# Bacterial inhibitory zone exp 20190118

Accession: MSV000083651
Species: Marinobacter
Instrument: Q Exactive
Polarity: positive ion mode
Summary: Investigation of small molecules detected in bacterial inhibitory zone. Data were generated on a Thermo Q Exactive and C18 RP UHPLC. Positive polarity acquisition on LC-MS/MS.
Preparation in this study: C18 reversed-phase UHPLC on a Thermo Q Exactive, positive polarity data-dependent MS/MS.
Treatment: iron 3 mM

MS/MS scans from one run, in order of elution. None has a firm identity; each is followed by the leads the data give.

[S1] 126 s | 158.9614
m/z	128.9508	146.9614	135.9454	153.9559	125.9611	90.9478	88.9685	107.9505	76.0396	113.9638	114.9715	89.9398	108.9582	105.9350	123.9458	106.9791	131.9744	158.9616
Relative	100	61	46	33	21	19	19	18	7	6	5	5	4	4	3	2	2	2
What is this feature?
Likely inorganic or metal-containing ion. Confidence 0.80.

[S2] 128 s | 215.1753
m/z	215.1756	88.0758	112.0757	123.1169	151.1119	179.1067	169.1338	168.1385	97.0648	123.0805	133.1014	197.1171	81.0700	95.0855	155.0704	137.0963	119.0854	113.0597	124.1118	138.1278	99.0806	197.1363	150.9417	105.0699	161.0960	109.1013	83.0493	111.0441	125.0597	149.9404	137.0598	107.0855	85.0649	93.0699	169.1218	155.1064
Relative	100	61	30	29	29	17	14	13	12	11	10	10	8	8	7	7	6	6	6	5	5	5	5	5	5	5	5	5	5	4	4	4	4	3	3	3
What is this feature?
C11H23N2O2+; most likely C11H22N2O2 as [M+H]+. No structure assigned. Confidence 0.86.
Peak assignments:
- m/z 81.0700 C6H9+ loss of C5H14N2O2
- m/z 83.0493 C5H7O+ loss of C6H16N2O
- m/z 85.0649 C5H9O+ loss of C6H14N2O
- m/z 88.0758 C4H10NO+ loss of C7H13NO
- m/z 93.0699 C7H9+ loss of C4H14N2O2
- m/z 95.0855 C7H11+ loss of C4H12N2O2
- m/z 97.0648 C6H9O+ loss of C5H14N2O
- m/z 99.0806 C6H11O+ loss of C5H12N2O
- m/z 105.0699 C8H9+ loss of C3H14N2O2
- m/z 107.0855 C8H11+ loss of C3H12N2O2
- m/z 109.1013 C8H13+ loss of C3H10N2O2
- m/z 111.0441 C6H7O2+ loss of C5H16N2
- m/z 112.0757 C6H10NO+ loss of C5H13NO
- m/z 113.0597 C6H9O2+ loss of C5H14N2
- m/z 119.0854 C9H11+ loss of C2H12N2O2
- m/z 123.1169 C9H15+ loss of C2H8N2O2
- m/z 124.1118 C8H14N+ loss of C3H9NO2
- m/z 133.1014 C10H13+ loss of CH10N2O2
- m/z 137.0963 C9H13O+ loss of C2H10N2O
- m/z 138.1278 C9H16N+ loss of C2H7NO2
- m/z 151.1119 C10H15O+ loss of CH8N2O
- m/z 155.1064 C9H15O2+ loss of C2H8N2
- m/z 168.1385 C10H18NO+ loss of CH5NO
- m/z 169.1218 C10H17O2+ loss of CH6N2
- m/z 169.1338 C9H17N2O+ loss of C2H6O
- m/z 215.1756 C11H23N2O2+ (precursor)

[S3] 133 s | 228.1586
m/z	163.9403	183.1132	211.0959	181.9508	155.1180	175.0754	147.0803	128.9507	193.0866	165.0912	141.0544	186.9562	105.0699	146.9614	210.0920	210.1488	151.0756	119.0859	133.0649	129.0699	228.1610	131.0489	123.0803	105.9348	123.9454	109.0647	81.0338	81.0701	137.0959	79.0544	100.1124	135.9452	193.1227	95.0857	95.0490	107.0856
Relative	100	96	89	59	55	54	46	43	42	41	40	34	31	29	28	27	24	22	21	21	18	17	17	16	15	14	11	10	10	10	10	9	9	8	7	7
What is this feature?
Ion formula probably C12H22NO3+. This spectrum alone may not be enough to confirm it. Much of the strong signal is not assigned to this ion.

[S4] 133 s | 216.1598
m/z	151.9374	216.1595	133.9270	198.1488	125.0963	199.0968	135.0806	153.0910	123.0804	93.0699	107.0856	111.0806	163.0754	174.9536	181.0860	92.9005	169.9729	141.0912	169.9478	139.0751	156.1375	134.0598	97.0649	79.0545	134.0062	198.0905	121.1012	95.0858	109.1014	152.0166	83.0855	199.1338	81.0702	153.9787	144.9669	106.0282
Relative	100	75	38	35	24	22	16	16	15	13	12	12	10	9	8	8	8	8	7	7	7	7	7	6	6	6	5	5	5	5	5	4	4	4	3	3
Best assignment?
Composition C11H22NO3+; not identified further.

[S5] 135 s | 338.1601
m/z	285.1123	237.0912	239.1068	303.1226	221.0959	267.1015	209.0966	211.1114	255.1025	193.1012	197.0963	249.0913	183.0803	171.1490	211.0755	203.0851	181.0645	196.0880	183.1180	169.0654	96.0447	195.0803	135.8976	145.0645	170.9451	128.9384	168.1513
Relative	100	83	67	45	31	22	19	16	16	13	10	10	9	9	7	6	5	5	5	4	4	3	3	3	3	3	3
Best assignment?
C17H24NO6+; most likely C17H20O6 as [M+NH4]+. No structure assigned. Confidence 0.84.
Peak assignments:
- m/z 169.0654 C12H9O+ loss of C5H15NO5
- m/z 181.0645 C13H9O+ loss of C4H15NO5
- m/z 183.0803 C13H11O+ loss of C4H13NO5
- m/z 193.1012 C15H13+ loss of C2H11NO6
- m/z 197.0963 C14H13O+ loss of C3H11NO5
- m/z 203.0851 C16H11+ loss of CH13NO6
- m/z 209.0966 C15H13O+ loss of C2H11NO5
- m/z 211.0755 C14H11O2+ loss of C3H13NO4
- m/z 211.1114 C15H15O+ loss of C2H9NO5
- m/z 221.0959 C16H13O+ loss of CH11NO5
- m/z 237.0912 C16H13O2+ loss of CH11NO4
- m/z 239.1068 C16H15O2+ loss of CH9NO4
- m/z 249.0913 C17H13O2+ loss of H11NO4
- m/z 255.1025 C16H15O3+ loss of CH9NO3
- m/z 267.1015 C17H15O3+ loss of H9NO3
- m/z 285.1123 C17H17O4+ loss of 2 H2O + NH3
- m/z 303.1226 C17H19O5+ loss of H2O + NH3

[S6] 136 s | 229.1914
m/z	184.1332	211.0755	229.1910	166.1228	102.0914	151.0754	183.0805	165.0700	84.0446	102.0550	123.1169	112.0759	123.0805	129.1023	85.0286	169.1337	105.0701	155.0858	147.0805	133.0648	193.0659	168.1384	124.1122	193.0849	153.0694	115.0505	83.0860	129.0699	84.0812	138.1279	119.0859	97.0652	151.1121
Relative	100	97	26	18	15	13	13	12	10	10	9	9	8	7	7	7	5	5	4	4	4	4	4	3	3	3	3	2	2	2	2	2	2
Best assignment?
Ion formula probably C12H25N2O2+. Confidence 0.56.
Peak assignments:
- m/z 84.0446 C4H6NO+ loss of C8H19NO
- m/z 85.0286 C4H5O2+ loss of C8H20N2
- m/z 102.0550 C4H8NO2+ loss of C8H17N
- m/z 102.0914 C5H12NO+ loss of C7H13NO
- m/z 105.0701 C8H9+ loss of C4H16N2O2
- m/z 112.0759 C6H10NO+ loss of C6H15NO
- m/z 123.1169 C9H15+ loss of C3H10N2O2
- m/z 129.1023 C6H13N2O+ loss of C6H12O
- m/z 166.1228 C10H16NO+ loss of C2H9NO
- m/z 169.1337 C9H17N2O+ loss of C3H8O
- m/z 184.1332 C10H18NO2+ loss of C2H7N
- m/z 229.1910 C12H25N2O2+ (precursor)

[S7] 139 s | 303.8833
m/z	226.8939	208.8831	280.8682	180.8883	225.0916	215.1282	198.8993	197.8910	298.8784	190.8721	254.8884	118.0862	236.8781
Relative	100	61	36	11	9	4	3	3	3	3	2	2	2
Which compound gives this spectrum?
Likely inorganic or metal-containing ion. Confidence 0.80.

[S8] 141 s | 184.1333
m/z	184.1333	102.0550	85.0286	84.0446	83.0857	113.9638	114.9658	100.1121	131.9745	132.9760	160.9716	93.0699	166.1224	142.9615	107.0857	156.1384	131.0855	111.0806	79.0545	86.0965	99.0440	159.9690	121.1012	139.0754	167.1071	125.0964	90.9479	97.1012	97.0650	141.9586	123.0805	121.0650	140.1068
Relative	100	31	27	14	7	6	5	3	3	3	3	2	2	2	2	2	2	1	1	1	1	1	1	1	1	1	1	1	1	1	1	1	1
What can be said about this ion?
C10H18NO2+; most likely C10H17NO2 as [M+H]+. No structure assigned. Confidence 0.86.
Peak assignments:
- m/z 79.0545 C6H7+ loss of C4H11NO2
- m/z 83.0857 C6H11+ loss of C4H7NO2
- m/z 84.0446 C4H6NO+ loss of C6H12O
- m/z 85.0286 C4H5O2+ loss of C6H13N
- m/z 86.0965 C5H12N+ loss of C5H6O2
- m/z 93.0699 C7H9+ loss of C3H9NO2
- m/z 100.1121 C6H14N+ loss of C4H4O2
- m/z 102.0550 C4H8NO2+ loss of C6H10
- m/z 107.0857 C8H11+ loss of C2H7NO2
- m/z 111.0806 C7H11O+ loss of C3H7NO
- m/z 131.0855 C10H11+ loss of 2 H2O + NH3
- m/z 156.1384 C9H18NO+ loss of CO
- m/z 166.1224 C10H16NO+ loss of H2O
- m/z 184.1333 C10H18NO2+ (precursor)

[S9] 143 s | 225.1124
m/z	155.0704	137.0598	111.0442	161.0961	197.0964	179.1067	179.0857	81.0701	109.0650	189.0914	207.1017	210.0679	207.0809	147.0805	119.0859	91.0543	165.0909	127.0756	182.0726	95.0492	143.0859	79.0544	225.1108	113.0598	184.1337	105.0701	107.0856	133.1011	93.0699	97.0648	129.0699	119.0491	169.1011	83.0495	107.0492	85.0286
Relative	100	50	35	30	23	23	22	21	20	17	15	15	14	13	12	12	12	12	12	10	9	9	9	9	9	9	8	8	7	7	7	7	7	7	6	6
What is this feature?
C12H17O4+; most likely C12H16O4 as [M+H]+. No structure assigned. Confidence 0.85.
Peak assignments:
- m/z 79.0544 C6H7+ loss of C6H10O4
- m/z 81.0701 C6H9+ loss of C6H8O4
- m/z 83.0495 C5H7O+ loss of C7H10O3
- m/z 85.0286 C4H5O2+ loss of C8H12O2
- m/z 91.0543 C7H7+ loss of C5H10O4
- m/z 93.0699 C7H9+ loss of C5H8O4
- m/z 95.0492 C6H7O+ loss of C6H10O3
- m/z 97.0648 C6H9O+ loss of C6H8O3
- m/z 105.0701 C8H9+ loss of C4H8O4
- m/z 107.0492 C7H7O+ loss of C5H10O3
- m/z 107.0856 C8H11+ loss of C4H6O4
- m/z 109.0650 C7H9O+ loss of C5H8O3
- m/z 111.0442 C6H7O2+ loss of C6H10O2
- m/z 113.0598 C6H9O2+ loss of C6H8O2
- m/z 119.0491 C8H7O+ loss of C4H10O3
- m/z 119.0859 C9H11+ loss of C3H6O4
- m/z 127.0756 C7H11O2+ loss of C5H6O2
- m/z 129.0699 C10H9+ loss of C2H8O4
- m/z 133.1011 C10H13+ loss of C2H4O4
- m/z 137.0598 C8H9O2+ loss of C4H8O2
- m/z 143.0859 C11H11+ loss of CH6O4
- m/z 147.0805 C10H11O+ loss of C2H6O3
- m/z 155.0704 C8H11O3+ loss of C4H6O
- m/z 161.0961 C11H13O+ loss of CH2O2 + H2O
- m/z 165.0909 C10H13O2+ loss of C2H4O2
- m/z 179.1067 C11H15O2+ loss of CH2O2
- m/z 189.0914 C12H13O2+ loss of 2 H2O
- m/z 207.1017 C12H15O3+ loss of H2O
- m/z 225.1108 C12H17O4+ (precursor)

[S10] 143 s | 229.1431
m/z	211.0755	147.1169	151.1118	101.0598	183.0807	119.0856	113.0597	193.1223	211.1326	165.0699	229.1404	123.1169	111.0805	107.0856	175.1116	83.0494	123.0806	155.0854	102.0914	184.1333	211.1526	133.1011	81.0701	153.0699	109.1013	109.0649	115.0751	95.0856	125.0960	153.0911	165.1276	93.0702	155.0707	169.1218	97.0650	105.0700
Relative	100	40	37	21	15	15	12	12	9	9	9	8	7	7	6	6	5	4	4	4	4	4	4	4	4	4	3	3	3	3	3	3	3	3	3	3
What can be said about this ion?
C12H21O4+; most likely C12H20O4 as [M+H]+. No structure assigned. A better scan would help confirm this. Confidence 0.92.
Peak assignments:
- m/z 81.0701 C6H9+ loss of C6H12O4
- m/z 83.0494 C5H7O+ loss of C7H14O3
- m/z 101.0598 C5H9O2+ loss of C7H12O2
- m/z 107.0856 C8H11+ loss of C4H10O4
- m/z 111.0805 C7H11O+ loss of C5H10O3
- m/z 113.0597 C6H9O2+ loss of C6H12O2
- m/z 119.0856 C9H11+ loss of C3H10O4
- m/z 123.1169 C9H15+ loss of C3H6O4
- m/z 133.1011 C10H13+ loss of C2H8O4
- m/z 147.1169 C11H15+ loss of CH6O4
- m/z 151.1118 C10H15O+ loss of C2H6O3
- m/z 175.1116 C12H15O+ loss of 3 H2O
- m/z 193.1223 C12H17O2+ loss of 2 H2O
- m/z 211.1326 C12H19O3+ loss of H2O

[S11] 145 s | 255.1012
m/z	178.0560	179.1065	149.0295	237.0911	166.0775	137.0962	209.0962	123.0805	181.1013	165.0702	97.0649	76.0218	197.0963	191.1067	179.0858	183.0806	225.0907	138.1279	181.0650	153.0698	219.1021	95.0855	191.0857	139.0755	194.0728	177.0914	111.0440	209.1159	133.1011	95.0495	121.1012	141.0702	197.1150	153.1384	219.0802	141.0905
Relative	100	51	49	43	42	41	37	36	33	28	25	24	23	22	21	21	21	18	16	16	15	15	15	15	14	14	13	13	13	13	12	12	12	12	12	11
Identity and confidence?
Composition C16H15O3+; not identified further. May be an in-source fragment. Confidence 0.99.
Peak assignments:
- m/z 95.0495 C6H7O+ loss of C10H8O2
- m/z 97.0649 C6H9O+ loss of C10H6O2
- m/z 111.0440 C6H7O2+ loss of C10H8O
- m/z 139.0755 C8H11O2+ loss of C8H4O
- m/z 141.0702 C11H9+ loss of C5H6O3
- m/z 153.0698 C12H9+ loss of C4H6O3
- m/z 165.0702 C13H9+ loss of C3H6O3
- m/z 166.0775 C13H10+•
- m/z 179.0858 C14H11+ loss of C2H4O3
- m/z 181.0650 C13H9O+ loss of C3H6O2
- m/z 181.1013 C14H13+ loss of C2H2O3
- m/z 183.0806 C13H11O+ loss of C3H4O2
- m/z 191.0857 C15H11+ loss of CH2O2 + H2O
- m/z 194.0728 C14H10O+•
- m/z 197.0963 C14H13O+ loss of C2H2O2
- m/z 209.0962 C15H13O+ loss of CH2O2
- m/z 219.0802 C16H11O+ loss of 2 H2O
- m/z 225.0907 C15H13O2+ loss of CH2O
- m/z 237.0911 C16H13O2+ loss of H2O

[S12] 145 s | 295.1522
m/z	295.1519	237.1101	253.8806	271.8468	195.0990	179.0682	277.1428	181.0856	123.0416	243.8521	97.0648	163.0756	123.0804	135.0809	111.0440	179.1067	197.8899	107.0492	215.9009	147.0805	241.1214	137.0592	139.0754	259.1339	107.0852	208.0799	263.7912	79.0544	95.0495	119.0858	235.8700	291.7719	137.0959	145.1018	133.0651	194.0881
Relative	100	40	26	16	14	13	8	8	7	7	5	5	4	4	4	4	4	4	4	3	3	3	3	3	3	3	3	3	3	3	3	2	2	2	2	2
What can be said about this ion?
Ion formula probably C14H24NaO5+. This ion alone may not settle the call. Confidence 0.70.
Peak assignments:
- m/z 79.0544 C6H7+
- m/z 95.0495 C6H7O+
- m/z 97.0648 C6H9O+ loss of C8H15NaO4
- m/z 107.0492 C7H7O+ loss of C7H17NaO4
- m/z 107.0852 C8H11+ loss of C6H13NaO5
- m/z 111.0440 C6H7O2+ loss of C8H17NaO3
- m/z 119.0858 C9H11+ loss of C5H13NaO5
- m/z 123.0416 C5H8NaO2+ loss of C9H16O3
- m/z 133.0651 C9H9O+ loss of C5H15NaO4
- m/z 135.0809 C9H11O+ loss of C5H13NaO4
- m/z 137.0592 C8H9O2+ loss of C6H15NaO3
- m/z 137.0959 C9H13O+ loss of C5H11NaO4
- m/z 139.0754 C8H11O2+ loss of C6H13NaO3
- m/z 145.1018 C11H13+ loss of C3H11NaO5
- m/z 147.0805 C10H11O+ loss of C4H13NaO4
- m/z 179.0682 C8H12NaO3+ loss of C6H12O2
- m/z 179.1067 C11H15O2+ loss of C3H9NaO3
- m/z 181.0856 C10H13O3+ loss of C4H11NaO2
- m/z 195.0990 C9H16NaO3+ loss of C5H8O2
- m/z 237.1101 C11H18NaO4+ loss of C3H6O
- m/z 277.1428 C14H22NaO4+ loss of H2O
- m/z 295.1519 C14H24NaO5+ (precursor)

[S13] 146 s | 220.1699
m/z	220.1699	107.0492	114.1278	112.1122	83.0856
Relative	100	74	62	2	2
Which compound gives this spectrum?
[M+H]+ of C14H21NO; best candidate, uncertain: 2-[[cyclohexyl(methyl)amino]methyl]phenol, CN(Cc1ccccc1O)C1CCCCC1. Class: Benzene and substituted derivatives. Confidence 0.60.
Peak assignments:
- m/z 107.0492 C7H7O+ loss of C7H15N
- m/z 114.1278 C7H16N+ loss of C7H6O
- m/z 220.1699 C14H22NO+ (precursor)
Chance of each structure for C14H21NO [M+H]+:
- 2-[[cyclohexyl(methyl)amino]methyl]phenol, CN(Cc1ccccc1O)C1CCCCC1 0.60
- something else 0.40

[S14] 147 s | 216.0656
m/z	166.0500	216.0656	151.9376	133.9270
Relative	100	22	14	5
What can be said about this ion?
Ranked ion formulas (unconfirmed): C12H10NO3+ (51% of fragment height). If right, neutral C12H9NO3, [M+H]+. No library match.

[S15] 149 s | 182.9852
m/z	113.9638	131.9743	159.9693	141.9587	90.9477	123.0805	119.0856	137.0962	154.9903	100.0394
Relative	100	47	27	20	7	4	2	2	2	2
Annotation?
Likely inorganic or metal-containing ion. Confidence 0.80.
